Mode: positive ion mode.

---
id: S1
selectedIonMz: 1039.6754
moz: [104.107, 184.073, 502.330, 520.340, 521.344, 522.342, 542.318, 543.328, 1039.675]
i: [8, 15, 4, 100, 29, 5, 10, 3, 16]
Tentative composition C52H101N2O14P2+. Much of the strong signal is not assigned to this ion. RT = 408 s

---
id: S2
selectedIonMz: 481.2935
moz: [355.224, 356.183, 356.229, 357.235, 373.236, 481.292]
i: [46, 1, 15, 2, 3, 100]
Ion C28H42NaO5+, likely [M+Na]+ of C28H42O5; structure open. RT = 507 s.
Ranked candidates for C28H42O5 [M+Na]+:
- 0.30 Chaxine B, CC(C)C(C)C=CC(C)C1CCC2C(=CC(=O)OC3(C)CCC(O)CC3=O)C(=O)CCC21C
- 0.03 CC(C)C(C)C=CC(C)C1CCC2C(=CC(=O)OC3CCC(C)(O)C(=O)C3)C(=O)CCC21C
- 0.67 other

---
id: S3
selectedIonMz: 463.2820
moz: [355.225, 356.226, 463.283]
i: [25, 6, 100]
Ion C28H40NaO4+, likely [M+Na]+ of C28H40O4; structure open. RT = 538 s.
Ranked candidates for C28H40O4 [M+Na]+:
- 0.48 Jiangxienone, CC(C)C(C)C=CC(C)C1CCC2C(=CC(=O)OC3(C)CCC=CC3=O)C(=O)CCC21C
- 0.52 other

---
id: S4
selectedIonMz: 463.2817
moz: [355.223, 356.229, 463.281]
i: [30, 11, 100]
Ion C28H40NaO4+, likely [M+Na]+ of C28H40O4; structure open. RT = 540 s.
Ranked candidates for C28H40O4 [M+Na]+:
- 0.48 Jiangxienone, CC(C)C(C)C=CC(C)C1CCC2C(=CC(=O)OC3(C)CCC=CC3=O)C(=O)CCC21C
- 0.52 other

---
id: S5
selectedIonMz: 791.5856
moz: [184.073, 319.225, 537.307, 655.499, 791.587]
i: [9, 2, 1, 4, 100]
Likely the lipid PC 34:2;O (C42H80NO9P, [M+NH4]+). A better scan would help confirm this. RT = 574 s.
Fragment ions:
- 319.225 = C20H31O3+
- 791.587 = precursor

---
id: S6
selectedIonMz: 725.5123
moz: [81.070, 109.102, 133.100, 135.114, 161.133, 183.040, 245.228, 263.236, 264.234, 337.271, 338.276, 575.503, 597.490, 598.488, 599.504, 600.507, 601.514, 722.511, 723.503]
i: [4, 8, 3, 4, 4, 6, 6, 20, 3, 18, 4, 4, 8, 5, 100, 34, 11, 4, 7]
Ion C41H74O8P+, likely [M+H]+ of C41H73O8P; structure open. RT = 582 s.
Ranked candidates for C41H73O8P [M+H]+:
- 0.30 CCCCCC=CCC=CCCCCCCCC(=O)OCC(COP(=O)(O)OCC)OC(=O)CCCCCCCC=CCC=CCCCCC
- 0.09 CCC=CCC=CCC=CCCCCCCCCCC(=O)OC(COC(=O)CCCCCCCC=CCCCCCC)COP(=O)(O)OCC
- 0.61 other
Fragment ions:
- 109.102 = C8H13+
- 183.040 = C5H12O5P+
- 245.228 = C18H29+
- 263.236 = C18H31O+
- 337.271 = C21H37O3+
- 597.490 = C39H65O4+
- 599.504 = C39H67O4+
- 601.514 = C39H69O4+

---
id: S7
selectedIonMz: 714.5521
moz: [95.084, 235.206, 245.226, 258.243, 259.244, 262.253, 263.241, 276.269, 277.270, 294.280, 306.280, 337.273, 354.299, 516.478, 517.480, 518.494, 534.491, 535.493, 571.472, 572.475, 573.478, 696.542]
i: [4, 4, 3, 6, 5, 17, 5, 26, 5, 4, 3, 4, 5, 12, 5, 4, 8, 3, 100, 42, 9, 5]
A weak lead: HexCer 34:2;O3, C40H75NO9, [M+H]+. RT = 595 s.
Fragment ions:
- 235.206 = C16H27O+
- 258.243 = C15H32NO2+
- 262.253 = C18H32N+
- 276.269 = C19H34N+
- 354.299 = C21H40NO3+
- 516.478 = C34H62NO2+
- 571.472 = C37H63O4+
- 696.542 = C40H74NO8+

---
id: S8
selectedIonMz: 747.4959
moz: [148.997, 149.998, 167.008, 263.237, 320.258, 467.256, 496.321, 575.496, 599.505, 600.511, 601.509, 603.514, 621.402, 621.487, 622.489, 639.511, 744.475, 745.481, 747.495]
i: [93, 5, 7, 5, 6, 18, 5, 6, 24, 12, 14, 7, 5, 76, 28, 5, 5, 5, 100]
[M+Na]+ of C41H73O8P; a weak lead is CCCCCC=CCC=CCCCCCCCC(=O)OCC(COP(=O)(O)OCC)OC(=O)CCCCCCCC=CCC=CCCCCC or something close to it. Likely class: Glycerophospholipids. RT = 613 s.
Ranked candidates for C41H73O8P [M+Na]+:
- 0.51 CCCCCC=CCC=CCCCCCCCC(=O)OCC(COP(=O)(O)OCC)OC(=O)CCCCCCCC=CCC=CCCCCC
- 0.07 CCCC=CCC=CCCCCCCCC(=O)OCC(COP(=O)(O)OCC)OC(=O)CCCCCCCCCC=CCC=CCCCCC
- 0.03 CCCCC=CCC=CCCCCCCCC(=O)OCC(COP(=O)(O)OCC)OC(=O)CCCCCCCC=CCC=CCCCCCC
- 0.39 other
Fragment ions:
- 148.997 = C2H7NaO4P+
- 263.237 = C18H31O+
- 599.505 = C39H67O4+
- 747.495 = precursor

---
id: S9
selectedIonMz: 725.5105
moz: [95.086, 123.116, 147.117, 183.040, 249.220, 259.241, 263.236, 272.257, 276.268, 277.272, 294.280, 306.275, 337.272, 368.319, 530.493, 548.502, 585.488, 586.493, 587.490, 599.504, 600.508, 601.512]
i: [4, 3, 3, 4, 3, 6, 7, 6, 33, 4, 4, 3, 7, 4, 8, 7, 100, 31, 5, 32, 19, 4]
Ion C41H74O8P+, likely [M+H]+ of C41H73O8P; structure open. RT = 616 s.
Ranked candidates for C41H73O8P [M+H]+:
- 0.15 CCCCCC=CCC=CCCCCCCCC(=O)OCC(COP(=O)(O)OCC)OC(=O)CCCCCCCC=CCC=CCCCCC
- 0.10 CCCCC=CCC=CCCCCCCCC(=O)OCC(COP(=O)(O)OCC)OC(=O)CCCCCCCC=CCC=CCCCCCC
- 0.09 CCCCC=CCCCCCCCC(=O)OCC(COP(=O)(O)OCC)OC(=O)CCCCCCCCC=CCC=CCC=CCCCCC
- 0.06 CCCC=CCC=CCCCCCCCC(=O)OCC(COP(=O)(O)OCC)OC(=O)CCCCCCCCCC=CCC=CCCCCC
- 0.06 CCC=CCC=CCC=CCCCCCC(=O)OC(COC(=O)CCCCCCCCCC=CCCCCCCCC)COP(=O)(O)OCC
- 0.54 other
Fragment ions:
- 95.086 = C7H11+
- 259.241 = C19H31+
- 263.236 = C18H31O+
- 337.272 = C21H37O3+
- 585.488 = C38H65O4+
- 599.504 = C39H67O4+

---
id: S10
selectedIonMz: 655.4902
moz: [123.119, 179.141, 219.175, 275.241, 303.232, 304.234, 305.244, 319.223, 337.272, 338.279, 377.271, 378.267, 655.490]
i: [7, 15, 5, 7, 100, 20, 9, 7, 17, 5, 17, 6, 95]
Tentative composition C39H68NaO6+. A better scan would help confirm this. RT = 625 s.
Fragment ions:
- 219.175 = C15H23O+
- 303.232 = C20H31O2+
- 655.490 = precursor

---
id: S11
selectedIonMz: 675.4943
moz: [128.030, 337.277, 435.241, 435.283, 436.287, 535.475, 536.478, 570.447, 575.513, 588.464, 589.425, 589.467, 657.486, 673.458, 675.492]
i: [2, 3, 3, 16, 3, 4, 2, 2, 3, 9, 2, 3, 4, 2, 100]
[M+Na]+ of C37H68N2O7; a weak lead is CC(C)CCCCCCCC=CCCC(=O)OC(CCCCCCCCCCCC(C)C)CC(=O)NCC(=O)NC(CO)C(=O)O or something close to it. Likely class: Carboxylic acids and derivatives. RT = 632 s.
Ranked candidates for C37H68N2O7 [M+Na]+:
- 0.38 CC(C)CCCCCCCC=CCCC(=O)OC(CCCCCCCCCCCC(C)C)CC(=O)NCC(=O)NC(CO)C(=O)O
- 0.13 CCCCCC=CCCCCCCCC(=O)OC(CCCCCCCC)CCCCCCCC(=O)NCC(=O)NC(CO)C(=O)O
- 0.03 CCCCCC=CCCCCCCCC(=O)OC(CCCCCCC)CCCCCCCCC(=O)NCC(=O)NC(CO)C(=O)O (in silico)
- 0.46 other
Fragment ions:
- 128.030 = C3H7NNaO3+
- 435.241 = C21H36N2NaO6+
- 535.475 = C31H64N2NaO3+
- 588.464 = C36H62NO5+
- 675.492 = precursor

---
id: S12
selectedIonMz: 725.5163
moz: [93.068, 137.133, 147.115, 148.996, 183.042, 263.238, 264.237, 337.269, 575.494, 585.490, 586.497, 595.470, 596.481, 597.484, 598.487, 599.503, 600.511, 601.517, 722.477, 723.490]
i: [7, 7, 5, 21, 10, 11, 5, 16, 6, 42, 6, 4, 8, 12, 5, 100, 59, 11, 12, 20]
Ion C41H74O8P+, likely [M+H]+ of C41H73O8P; structure open. Likely class: Glycerophospholipids. RT = 639 s.
Ranked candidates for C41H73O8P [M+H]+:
- 0.30 CCCCCC=CCC=CCCCCCCCC(=O)OCC(COP(=O)(O)OCC)OC(=O)CCCCCCCC=CCC=CCCCCC
- 0.15 CCC=CCC=CCC=CCCCCCCCCCC(=O)OC(COC(=O)CCCCCCCC=CCCCCCC)COP(=O)(O)OCC
- 0.55 other
Fragment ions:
- 93.068 = C7H9+
- 137.133 = C10H17+
- 147.115 = C11H15+
- 263.238 = C18H31O+
- 585.490 = C38H65O4+
- 599.503 = C39H67O4+

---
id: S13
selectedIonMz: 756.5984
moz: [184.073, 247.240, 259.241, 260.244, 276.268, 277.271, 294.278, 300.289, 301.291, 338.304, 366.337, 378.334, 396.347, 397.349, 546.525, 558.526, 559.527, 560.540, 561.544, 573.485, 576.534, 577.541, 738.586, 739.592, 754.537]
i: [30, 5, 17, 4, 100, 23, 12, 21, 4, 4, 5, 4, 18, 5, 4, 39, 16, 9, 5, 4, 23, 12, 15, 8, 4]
Mass differences fit H2O to 738.586, C6H12O6 to 576.534. RT = 641 s

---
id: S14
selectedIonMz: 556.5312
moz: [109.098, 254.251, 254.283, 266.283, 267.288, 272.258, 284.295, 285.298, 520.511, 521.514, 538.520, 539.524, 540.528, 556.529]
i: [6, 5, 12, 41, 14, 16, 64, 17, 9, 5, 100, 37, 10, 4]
Likely the lipid Cer 34:0;O3 (C34H69NO4, [M+H]+). RT = 675 s.
Fragment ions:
- 254.283 = C17H36N+
- 266.283 = C18H36N+
- 272.258 = C16H34NO2+
- 284.295 = C18H38NO+
- 520.511 = C34H66NO2+
- 538.520 = C34H68NO3+
- 556.529 = precursor

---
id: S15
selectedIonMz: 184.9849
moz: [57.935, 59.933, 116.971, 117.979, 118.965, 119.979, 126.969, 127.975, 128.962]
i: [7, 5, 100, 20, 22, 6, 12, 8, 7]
Reads as inorganic or metal-containing ion. RT = 700 s

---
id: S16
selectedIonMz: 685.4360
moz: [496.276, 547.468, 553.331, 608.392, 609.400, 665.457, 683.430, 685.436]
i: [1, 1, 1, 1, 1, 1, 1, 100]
Tentative composition C42H63NaO4P+. Another ion of the same compound would help confirm this. RT = 704 s

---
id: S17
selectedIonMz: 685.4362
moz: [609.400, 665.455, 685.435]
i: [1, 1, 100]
Likely Tris(2,4-di-tert-butylphenyl)phosphate, CC(C)(C)c1ccc(OP(=O)(Oc2ccc(C(C)(C)C)cc2C(C)(C)C)Oc2ccc(C(C)(C)C)cc2C(C)(C)C)c(C(C)(C)C)c1 (C42H63O4P, [M+Na]+). Likely class: Organic phosphoric acids and derivatives. Another ion of the same compound would help confirm this. RT = 705 s

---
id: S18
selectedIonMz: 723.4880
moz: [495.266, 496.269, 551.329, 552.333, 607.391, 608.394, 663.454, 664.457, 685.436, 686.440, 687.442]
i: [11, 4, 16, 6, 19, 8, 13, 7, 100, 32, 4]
Tentative composition C39H71NaO8P+. What was isolated is the M+2 isotope of that ion. RT = 706 s

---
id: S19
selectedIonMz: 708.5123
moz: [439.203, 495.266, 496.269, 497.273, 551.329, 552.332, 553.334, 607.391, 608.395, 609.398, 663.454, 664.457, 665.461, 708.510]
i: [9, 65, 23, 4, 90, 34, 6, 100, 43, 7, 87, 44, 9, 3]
Mass differences fit C2H7N to 663.454. Tentative formulas, best first: C37H75NO9P+ (score 0.11, explains 100%). RT = 707 s

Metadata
Source given for the study: food metagenome
MS platform: maXis
Material: food and beverage
Extract: ethanol
Method: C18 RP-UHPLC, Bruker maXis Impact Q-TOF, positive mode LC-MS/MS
Dataset: Global Foodomics dataset 3500
Accession: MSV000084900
